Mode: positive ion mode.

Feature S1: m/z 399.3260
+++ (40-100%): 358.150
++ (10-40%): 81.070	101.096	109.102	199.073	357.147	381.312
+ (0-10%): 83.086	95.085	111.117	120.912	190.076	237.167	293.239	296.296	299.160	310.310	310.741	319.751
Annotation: Ion formula probably C27H43O2+. tR 10.6 min.

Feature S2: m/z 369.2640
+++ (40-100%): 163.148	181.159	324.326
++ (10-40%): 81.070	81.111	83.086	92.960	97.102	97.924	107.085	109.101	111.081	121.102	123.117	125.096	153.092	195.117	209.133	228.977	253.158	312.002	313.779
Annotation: Ion formula probably C21H37O5+. Confidence 0.82. tR 10.5 min.
Assigned peaks: 81.070 C6H9+; 83.086 C6H11+; 97.102 C7H13+; 107.085 C8H11+; 109.101 C8H13+; 111.081 C7H11O+; 121.102 C9H13+; 123.117 C9H15+; 125.096 C8H13O+; 153.092 C9H13O2+; 163.148 C12H19+; 181.159 C12H21O+ (C9H16O4 lost); 195.117 C15H15+ (C6H22O5 lost); 253.158 C18H21O+ (C3H16O4 lost)
Possible structures for C21H38O6 [M+H-H2O]+ (probability): CCC(=O)C(C)C(O)C(C)C(=O)OC1C(C)C(C(C)C)OC(O)(CC)C1C, p=30%; not listed, p=70%

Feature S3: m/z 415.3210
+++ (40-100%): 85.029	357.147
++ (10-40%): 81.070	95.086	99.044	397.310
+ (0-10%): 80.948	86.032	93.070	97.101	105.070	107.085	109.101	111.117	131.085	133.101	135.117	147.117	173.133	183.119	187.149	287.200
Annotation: Ion formula probably C27H43O3+. Confidence 0.68. tR 10.6 min.
Assigned peaks: 81.070 C6H9+; 85.029 C4H5O2+; 93.070 C7H9+; 95.086 C7H11+; 97.101 C7H13+; 99.044 C5H7O2+; 105.070 C8H9+; 107.085 C8H11+; 109.101 C8H13+; 111.117 C8H15+; 131.085 C10H11+; 133.101 C10H13+; 135.117 C10H15+; 147.117 C11H15+; 173.133 C13H17+; 287.200 C19H27O2+ (C8H16O lost); 397.310 C27H41O2+ (H2O lost)
Possible structures for C27H42O3 [M+H]+ (probability): CC(C=CCC(C)(C)O)C1CCC2C3=CC=C4CC(O)CC(O)C4(C)C3CCC21C, p=15%; CC(C=CCC(C)(C)O)C1CCC2C3C(=O)C=C4CC(O)CCC4(C)C3CCC12C, p=7%; not listed, p=78%

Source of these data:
Source given for the study: environmental samples
Acquired on: Q Exactive
Study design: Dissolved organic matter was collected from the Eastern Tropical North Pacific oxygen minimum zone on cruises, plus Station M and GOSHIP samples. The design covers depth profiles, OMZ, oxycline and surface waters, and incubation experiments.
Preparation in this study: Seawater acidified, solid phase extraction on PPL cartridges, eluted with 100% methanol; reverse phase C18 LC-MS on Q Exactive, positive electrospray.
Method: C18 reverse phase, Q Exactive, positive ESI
Extract: solid phase extraction (PPL), methanol
Material: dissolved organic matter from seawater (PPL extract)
Title: Lab ETNP 2017 and 2018
Keywords: DOM, marine metabolomes
